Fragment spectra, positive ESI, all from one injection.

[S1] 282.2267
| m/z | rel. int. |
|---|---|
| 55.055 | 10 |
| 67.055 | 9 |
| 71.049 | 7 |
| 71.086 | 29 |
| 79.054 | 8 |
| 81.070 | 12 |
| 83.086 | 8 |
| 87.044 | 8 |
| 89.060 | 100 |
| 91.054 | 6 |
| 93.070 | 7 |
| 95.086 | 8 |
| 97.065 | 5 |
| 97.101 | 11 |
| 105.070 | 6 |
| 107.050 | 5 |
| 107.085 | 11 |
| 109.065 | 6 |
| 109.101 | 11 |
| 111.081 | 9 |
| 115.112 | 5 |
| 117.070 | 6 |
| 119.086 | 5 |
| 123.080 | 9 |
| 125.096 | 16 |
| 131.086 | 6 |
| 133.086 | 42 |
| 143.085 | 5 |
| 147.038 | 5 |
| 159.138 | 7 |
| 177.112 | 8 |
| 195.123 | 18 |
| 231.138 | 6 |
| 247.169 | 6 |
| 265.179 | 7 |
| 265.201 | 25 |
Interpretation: Ion C13H32NO5+, likely [M+NH4]+ of C13H28O5; structure open. Class: Organooxygen compounds. This scan alone may not settle the call. Estimated probability 0.92. Eluted at 2.8 min.

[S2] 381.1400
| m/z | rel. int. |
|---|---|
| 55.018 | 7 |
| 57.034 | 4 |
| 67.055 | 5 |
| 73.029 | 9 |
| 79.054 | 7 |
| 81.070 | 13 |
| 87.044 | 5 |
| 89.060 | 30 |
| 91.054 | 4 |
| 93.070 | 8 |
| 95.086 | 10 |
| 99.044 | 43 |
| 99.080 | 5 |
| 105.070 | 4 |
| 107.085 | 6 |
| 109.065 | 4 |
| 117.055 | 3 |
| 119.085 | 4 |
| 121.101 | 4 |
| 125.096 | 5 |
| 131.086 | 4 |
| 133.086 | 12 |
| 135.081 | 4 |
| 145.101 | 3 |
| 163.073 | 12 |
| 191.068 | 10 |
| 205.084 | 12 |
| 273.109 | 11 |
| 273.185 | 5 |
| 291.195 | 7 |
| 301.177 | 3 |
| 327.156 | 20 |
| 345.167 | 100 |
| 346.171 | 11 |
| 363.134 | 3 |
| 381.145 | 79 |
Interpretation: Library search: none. Formula: undetermined. By mass alone: 99.044 C5H7O2+, 89.060 C4H9O2+, 81.070 C6H9+. Eluted at 2.9 min.

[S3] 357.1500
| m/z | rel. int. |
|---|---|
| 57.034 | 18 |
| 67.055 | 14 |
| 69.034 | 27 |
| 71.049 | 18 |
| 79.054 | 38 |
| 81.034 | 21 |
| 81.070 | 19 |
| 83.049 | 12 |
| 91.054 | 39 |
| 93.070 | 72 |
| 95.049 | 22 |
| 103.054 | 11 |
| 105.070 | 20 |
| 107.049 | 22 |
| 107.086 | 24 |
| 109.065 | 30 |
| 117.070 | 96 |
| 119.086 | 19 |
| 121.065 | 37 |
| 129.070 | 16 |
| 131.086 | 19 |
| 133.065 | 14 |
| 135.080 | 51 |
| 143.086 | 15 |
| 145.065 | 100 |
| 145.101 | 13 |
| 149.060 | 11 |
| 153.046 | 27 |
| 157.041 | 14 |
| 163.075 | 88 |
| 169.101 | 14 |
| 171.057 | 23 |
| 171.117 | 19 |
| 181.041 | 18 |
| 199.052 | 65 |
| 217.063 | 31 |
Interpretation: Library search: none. Formula: undetermined. By mass alone: 135.080 C9H11O+, 117.070 C9H9+, 93.070 C7H9+. Eluted at 3.1 min.

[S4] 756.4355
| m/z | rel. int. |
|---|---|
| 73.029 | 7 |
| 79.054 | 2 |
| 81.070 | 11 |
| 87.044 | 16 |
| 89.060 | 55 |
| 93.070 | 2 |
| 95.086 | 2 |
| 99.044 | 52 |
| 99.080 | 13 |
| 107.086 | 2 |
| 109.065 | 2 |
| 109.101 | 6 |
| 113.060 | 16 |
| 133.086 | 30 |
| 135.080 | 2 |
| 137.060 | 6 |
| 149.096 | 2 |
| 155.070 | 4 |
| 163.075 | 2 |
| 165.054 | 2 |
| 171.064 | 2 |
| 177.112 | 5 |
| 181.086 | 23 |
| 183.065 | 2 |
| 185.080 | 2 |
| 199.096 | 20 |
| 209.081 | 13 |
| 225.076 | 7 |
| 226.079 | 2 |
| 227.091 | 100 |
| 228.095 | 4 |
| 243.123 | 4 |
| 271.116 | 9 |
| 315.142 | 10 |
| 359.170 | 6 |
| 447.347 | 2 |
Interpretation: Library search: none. Candidate ion formulas, none certain: C35H66NO16+ (100% of fragment height). If right, neutral C35H62O16, [M+NH4]+. If C35H66NO16+: assigned ions: 227.091 C11H15O5+, 99.044 C5H7O2+, 89.060 C4H9O2+. Eluted at 3.6 min.

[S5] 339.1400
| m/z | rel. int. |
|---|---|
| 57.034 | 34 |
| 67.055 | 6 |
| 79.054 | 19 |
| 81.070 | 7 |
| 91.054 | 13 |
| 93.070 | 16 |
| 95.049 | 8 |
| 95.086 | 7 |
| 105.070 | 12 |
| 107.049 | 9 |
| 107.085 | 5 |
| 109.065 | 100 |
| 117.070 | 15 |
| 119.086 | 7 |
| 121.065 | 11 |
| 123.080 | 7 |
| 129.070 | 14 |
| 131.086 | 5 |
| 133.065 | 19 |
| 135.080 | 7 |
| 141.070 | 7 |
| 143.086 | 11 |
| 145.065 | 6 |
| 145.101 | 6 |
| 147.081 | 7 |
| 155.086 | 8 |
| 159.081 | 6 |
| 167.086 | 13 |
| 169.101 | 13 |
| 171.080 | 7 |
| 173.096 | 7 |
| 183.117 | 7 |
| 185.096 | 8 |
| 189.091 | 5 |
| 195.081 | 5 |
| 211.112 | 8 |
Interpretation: Ion formula probably C15H24NaO7+. This spectrum alone may not be enough to confirm it. Estimated probability 0.54. Eluted at 3.1 min.

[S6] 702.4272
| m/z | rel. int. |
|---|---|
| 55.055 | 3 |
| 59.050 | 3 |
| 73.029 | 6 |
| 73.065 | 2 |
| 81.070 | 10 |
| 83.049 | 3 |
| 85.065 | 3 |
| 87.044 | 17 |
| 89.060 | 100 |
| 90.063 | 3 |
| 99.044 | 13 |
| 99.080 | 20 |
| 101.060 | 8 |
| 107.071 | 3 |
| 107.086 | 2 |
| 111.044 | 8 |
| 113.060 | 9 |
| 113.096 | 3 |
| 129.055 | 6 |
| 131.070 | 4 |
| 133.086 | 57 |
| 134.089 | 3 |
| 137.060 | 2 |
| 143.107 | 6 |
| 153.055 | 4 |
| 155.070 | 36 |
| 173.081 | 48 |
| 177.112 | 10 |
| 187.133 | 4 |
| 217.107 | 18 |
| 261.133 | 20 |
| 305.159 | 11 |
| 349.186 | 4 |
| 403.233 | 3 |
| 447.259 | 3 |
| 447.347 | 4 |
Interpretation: Assigned ions: 173.081 C8H13O4+, 155.070 C8H11O3+, 133.086 C6H13O3+, 89.060 C4H9O2+. Ion formula probably C32H64NO15+. Estimated probability 0.51. Eluted at 3.2 min.

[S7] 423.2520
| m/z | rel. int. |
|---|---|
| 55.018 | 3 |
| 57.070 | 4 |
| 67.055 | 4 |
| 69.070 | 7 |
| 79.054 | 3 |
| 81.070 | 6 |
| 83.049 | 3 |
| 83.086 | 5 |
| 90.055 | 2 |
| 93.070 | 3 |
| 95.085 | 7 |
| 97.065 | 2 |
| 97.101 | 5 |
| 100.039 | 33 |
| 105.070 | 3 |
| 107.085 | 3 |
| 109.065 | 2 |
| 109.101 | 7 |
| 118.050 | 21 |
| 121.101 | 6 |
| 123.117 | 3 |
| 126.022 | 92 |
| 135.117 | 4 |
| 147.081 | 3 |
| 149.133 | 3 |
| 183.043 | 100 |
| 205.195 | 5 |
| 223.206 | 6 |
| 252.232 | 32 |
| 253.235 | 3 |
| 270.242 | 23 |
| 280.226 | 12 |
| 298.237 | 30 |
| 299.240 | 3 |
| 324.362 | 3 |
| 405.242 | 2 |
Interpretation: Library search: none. Candidate ion formulas, none certain: C19H39N2O6S+ (100% of fragment height). By mass alone: 118.050 C4H8NO3+, 109.101 C8H13+, 100.039 C4H6NO2+. Eluted at 3.8 min.

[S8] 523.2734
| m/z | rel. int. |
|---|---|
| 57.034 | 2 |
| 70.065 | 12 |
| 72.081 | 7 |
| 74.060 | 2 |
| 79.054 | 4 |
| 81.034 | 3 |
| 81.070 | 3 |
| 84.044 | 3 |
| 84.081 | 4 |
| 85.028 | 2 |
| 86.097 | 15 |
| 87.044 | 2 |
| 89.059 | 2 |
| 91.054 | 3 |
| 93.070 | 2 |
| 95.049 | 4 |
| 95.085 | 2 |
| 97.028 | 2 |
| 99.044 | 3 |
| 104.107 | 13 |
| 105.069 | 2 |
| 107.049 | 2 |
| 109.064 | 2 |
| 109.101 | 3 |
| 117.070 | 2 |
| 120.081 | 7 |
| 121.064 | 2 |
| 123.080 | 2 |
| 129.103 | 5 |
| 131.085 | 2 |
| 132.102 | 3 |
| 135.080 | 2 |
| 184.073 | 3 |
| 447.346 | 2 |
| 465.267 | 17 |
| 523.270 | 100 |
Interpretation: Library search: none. Formula: undetermined. By mass alone: 104.107 C5H14NO+, 86.097 C5H12N+, 70.065 C4H8N+. Eluted at 2.4 min.

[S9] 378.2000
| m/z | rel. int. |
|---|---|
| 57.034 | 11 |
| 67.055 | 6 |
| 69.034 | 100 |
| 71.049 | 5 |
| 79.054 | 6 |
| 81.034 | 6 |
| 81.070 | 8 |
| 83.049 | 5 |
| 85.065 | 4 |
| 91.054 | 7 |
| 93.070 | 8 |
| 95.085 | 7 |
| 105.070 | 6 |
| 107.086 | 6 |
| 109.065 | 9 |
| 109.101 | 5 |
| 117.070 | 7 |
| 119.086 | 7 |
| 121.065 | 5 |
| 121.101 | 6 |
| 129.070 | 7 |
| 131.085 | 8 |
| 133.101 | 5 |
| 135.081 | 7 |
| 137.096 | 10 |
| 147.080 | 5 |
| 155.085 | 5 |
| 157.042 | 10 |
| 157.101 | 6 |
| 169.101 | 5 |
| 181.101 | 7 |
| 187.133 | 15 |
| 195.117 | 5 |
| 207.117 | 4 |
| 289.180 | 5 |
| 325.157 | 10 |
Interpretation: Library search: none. Formula: undetermined. By mass alone: 137.096 C9H13O+, 69.034 C4H5O+, 57.034 C3H5O+. Eluted at 3.6 min.

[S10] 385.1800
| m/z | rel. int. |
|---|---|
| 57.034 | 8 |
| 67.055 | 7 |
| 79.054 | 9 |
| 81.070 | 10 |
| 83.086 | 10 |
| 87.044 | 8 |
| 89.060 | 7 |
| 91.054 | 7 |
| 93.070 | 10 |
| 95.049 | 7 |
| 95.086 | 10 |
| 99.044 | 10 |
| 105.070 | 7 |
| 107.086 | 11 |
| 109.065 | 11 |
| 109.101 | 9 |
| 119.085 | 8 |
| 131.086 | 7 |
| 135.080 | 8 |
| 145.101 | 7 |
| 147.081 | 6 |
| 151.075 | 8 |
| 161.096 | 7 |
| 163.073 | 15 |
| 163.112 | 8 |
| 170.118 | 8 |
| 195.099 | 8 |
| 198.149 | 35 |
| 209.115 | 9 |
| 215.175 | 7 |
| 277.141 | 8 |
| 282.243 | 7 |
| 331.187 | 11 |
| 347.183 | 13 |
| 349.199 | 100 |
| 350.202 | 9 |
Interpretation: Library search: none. Formula: undetermined. By mass alone: 109.065 C7H9O+, 107.086 C8H11+, 83.086 C6H11+. Eluted at 3.1 min.

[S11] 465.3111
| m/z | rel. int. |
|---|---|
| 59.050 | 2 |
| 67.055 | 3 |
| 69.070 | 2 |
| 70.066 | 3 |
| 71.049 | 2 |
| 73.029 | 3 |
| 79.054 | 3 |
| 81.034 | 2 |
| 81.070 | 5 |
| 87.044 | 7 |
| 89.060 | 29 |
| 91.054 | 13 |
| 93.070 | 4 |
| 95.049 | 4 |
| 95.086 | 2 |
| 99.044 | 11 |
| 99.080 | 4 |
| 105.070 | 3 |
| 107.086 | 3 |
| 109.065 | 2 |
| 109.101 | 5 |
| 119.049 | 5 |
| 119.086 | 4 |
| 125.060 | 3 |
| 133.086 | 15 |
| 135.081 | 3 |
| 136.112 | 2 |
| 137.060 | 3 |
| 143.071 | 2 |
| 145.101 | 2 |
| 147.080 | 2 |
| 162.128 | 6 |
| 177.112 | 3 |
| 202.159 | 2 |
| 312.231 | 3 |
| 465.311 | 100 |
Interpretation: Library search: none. Formula: undetermined. By mass alone: 133.086 C6H13O3+, 91.054 C7H7+, 89.060 C4H9O2+. Eluted at 2.8 min.

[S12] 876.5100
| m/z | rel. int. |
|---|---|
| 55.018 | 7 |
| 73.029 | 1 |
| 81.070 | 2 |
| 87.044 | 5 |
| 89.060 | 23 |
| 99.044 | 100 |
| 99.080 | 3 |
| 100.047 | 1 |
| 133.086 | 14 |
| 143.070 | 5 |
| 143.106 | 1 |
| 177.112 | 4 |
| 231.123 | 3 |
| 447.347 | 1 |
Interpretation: Ion formula probably C40H78NO19+. Estimated probability 0.66. Eluted at 3.5 min.

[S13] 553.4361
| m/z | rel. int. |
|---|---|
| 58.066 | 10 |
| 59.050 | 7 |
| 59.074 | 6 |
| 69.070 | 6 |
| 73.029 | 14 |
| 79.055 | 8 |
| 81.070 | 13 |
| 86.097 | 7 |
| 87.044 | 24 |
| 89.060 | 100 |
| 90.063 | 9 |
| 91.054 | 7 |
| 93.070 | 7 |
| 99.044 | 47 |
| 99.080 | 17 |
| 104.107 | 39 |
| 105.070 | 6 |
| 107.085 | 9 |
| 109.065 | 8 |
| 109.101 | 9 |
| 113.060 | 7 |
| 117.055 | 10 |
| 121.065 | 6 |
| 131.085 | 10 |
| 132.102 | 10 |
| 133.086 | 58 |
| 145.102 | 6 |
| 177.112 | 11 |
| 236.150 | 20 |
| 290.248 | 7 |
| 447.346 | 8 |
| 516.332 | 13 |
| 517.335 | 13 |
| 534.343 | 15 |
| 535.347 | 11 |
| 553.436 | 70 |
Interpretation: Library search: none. Formula: undetermined. By mass alone: 133.086 C6H13O3+, 99.044 C5H7O2+, 89.060 C4H9O2+. Eluted at 3.0 min.

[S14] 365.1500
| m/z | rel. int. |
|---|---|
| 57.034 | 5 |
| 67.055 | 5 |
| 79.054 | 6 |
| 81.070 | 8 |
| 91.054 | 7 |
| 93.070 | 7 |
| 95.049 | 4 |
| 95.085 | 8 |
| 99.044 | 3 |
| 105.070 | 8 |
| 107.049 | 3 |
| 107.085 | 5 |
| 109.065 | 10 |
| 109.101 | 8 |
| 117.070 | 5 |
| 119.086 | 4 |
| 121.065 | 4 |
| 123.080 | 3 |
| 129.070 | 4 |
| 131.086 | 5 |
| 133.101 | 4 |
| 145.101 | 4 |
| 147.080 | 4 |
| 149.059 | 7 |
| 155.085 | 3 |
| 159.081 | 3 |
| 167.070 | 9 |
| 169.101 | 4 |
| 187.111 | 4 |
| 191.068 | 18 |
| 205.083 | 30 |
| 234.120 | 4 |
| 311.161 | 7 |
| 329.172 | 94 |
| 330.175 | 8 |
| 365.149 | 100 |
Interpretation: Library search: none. Formula: undetermined. By mass alone: 109.101 C8H13+, 109.065 C7H9O+, 81.070 C6H9+. Eluted at 3.7 min.

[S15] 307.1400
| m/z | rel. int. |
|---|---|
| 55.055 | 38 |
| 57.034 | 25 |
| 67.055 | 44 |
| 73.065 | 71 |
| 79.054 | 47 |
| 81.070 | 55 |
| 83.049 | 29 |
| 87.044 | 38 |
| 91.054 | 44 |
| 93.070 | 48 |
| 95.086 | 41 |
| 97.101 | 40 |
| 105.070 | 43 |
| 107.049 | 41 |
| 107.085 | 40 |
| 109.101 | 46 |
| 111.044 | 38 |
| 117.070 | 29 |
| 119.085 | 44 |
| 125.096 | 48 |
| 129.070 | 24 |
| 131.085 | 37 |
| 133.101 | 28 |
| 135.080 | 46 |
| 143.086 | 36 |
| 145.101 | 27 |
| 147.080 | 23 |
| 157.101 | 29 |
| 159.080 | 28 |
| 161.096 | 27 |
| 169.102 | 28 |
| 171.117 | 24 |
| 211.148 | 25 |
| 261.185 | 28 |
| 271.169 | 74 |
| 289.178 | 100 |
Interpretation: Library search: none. Formula: undetermined. By mass alone: 93.070 C7H9+, 81.070 C6H9+, 73.065 C4H9O+. Eluted at 3.7 min.

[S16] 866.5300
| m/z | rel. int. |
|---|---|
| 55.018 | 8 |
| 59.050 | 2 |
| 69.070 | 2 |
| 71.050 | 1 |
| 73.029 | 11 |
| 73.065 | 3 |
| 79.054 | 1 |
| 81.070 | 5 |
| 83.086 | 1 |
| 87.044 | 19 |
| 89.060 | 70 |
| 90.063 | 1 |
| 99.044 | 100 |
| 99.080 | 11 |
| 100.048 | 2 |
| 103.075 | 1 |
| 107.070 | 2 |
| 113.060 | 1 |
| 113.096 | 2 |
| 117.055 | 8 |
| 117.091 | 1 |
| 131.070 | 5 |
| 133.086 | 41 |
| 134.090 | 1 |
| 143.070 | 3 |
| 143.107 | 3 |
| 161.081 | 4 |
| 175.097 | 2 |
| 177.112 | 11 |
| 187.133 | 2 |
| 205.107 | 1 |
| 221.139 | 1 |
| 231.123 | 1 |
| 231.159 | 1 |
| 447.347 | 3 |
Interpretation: Assigned ions: 133.086 C6H13O3+, 99.044 C5H7O2+, 89.060 C4H9O2+, 87.044 C4H7O2+. Ion C39H80NO19+, likely [M+NH4]+ of C39H76O19; structure open. Estimated probability 0.82. Eluted at 3.0 min.

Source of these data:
Source given for the study: environmental samples
Acquired on: Q Exactive
Preparation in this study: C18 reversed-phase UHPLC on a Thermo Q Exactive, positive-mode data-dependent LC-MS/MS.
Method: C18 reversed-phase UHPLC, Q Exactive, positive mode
Dataset: EMP 500 Metabolomics
